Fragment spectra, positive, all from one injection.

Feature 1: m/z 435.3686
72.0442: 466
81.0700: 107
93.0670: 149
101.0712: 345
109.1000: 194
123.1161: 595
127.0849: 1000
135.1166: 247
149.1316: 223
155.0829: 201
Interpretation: Fragments with one fitting formula: 135.1166 C10H15+, 101.0712 C4H9N2O+, 81.0700 C6H9+, 72.0442 C3H6NO+. tR 113 s.

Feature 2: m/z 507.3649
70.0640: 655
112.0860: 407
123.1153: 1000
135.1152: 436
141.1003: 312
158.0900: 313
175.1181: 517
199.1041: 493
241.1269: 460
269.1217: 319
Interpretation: Fragments with one fitting formula: 70.0640 C4H8N+. tR 115 s.

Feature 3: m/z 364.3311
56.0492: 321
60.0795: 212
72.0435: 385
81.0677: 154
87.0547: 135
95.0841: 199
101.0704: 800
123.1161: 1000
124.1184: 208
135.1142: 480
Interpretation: Fragments with one fitting formula: 101.0704 C4H9N2O+, 87.0547 C3H7N2O+, 72.0435 C3H6NO+, 60.0795 C3H10N+, 56.0492 C3H6N+. tR 116 s.

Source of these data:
Species named by the depositors: Marine sponges, algae and tunicates
Preparation in this study: Ethanol extracts partitioned with n-BuOH, analysed by UPLC-QTOF-MS/MS (Agilent 6545); pure compounds run as authentic standards.
Study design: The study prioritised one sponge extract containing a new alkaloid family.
Extract: n-BuOH partition of EtOH extract
Material: marine sponge n-BuOH extract
Method: UPLC-QTOF MS/MS, Agilent 6545
Dataset: Marine Specimens Lab
Accession: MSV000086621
